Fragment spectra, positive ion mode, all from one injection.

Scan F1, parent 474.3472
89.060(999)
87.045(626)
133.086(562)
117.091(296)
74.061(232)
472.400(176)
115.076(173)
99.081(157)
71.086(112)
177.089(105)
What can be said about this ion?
By mass alone: 117.091 C6H13O2+, 115.076 C6H11O2+, 99.081 C6H11O+, 89.060 C4H9O2+, 87.045 C4H7O2+, 74.061 C3H8NO+, 71.086 C5H11+. Commonly read as 89.060 (polyethylene glycol unit), though other structures fit. No confident formula. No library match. Observed at 29.4 min.

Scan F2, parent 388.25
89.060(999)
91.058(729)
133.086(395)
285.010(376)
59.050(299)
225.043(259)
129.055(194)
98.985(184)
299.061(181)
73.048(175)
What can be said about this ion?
By mass alone: 129.055 C6H9O3+, 89.060 C4H9O2+. Commonly read as 89.060 (polyethylene glycol unit), though other structures fit. No confident formula. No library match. Observed at 29.4 min.

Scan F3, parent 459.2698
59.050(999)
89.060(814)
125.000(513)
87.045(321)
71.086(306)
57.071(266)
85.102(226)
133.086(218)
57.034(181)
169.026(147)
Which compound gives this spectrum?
By mass alone: 89.060 C4H9O2+, 87.045 C4H7O2+, 85.102 C6H13+, 71.086 C5H11+, 59.050 C3H7O+. Commonly read as 89.060 (polyethylene glycol unit), though other structures fit. No confident formula. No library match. Observed at 29.4 min.

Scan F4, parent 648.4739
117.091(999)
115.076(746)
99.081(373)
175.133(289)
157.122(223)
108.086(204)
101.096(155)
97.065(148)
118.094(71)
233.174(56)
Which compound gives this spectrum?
By mass alone: 117.091 C6H13O2+, 115.076 C6H11O2+, 101.096 C6H13O+, 99.081 C6H11O+, 97.065 C6H9O+. No confident formula. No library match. Observed at 29.4 min.

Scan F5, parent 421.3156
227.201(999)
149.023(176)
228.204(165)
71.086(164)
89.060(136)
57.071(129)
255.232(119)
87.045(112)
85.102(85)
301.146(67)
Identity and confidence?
By mass alone: 89.060 C4H9O2+, 87.045 C4H7O2+, 85.102 C6H13+, 71.086 C5H11+. No confident formula. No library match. Observed at 29.5 min.

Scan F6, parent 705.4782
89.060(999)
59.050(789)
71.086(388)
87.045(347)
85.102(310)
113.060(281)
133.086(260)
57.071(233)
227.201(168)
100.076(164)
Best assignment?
By mass alone: 113.060 C6H9O2+, 100.076 C5H10NO+, 89.060 C4H9O2+, 87.045 C4H7O2+, 85.102 C6H13+, 71.086 C5H11+. Commonly read as 89.060 (polyethylene glycol unit), though other structures fit. No confident formula. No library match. Observed at 29.5 min.

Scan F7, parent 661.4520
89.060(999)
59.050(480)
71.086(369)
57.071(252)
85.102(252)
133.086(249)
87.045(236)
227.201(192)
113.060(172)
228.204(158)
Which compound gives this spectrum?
By mass alone: 113.060 C6H9O2+, 89.060 C4H9O2+, 87.045 C4H7O2+, 85.102 C6H13+, 71.086 C5H11+, 59.050 C3H7O+. Commonly read as 89.060 (polyethylene glycol unit), though other structures fit. No confident formula. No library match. Observed at 29.5 min.

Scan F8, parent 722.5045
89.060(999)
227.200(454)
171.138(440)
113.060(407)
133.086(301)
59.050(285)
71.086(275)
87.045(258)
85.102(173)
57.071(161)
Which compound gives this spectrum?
By mass alone: 113.060 C6H9O2+, 89.060 C4H9O2+, 87.045 C4H7O2+, 85.102 C6H13+, 71.086 C5H11+, 59.050 C3H7O+. Commonly read as 89.060 (polyethylene glycol unit), though other structures fit. No confident formula. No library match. Observed at 29.5 min.

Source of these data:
Species: Theonella swinhoei
Mass spectrometer: Q Exactive
Material: whole sponge
Strain: yellow chemotype
Dataset: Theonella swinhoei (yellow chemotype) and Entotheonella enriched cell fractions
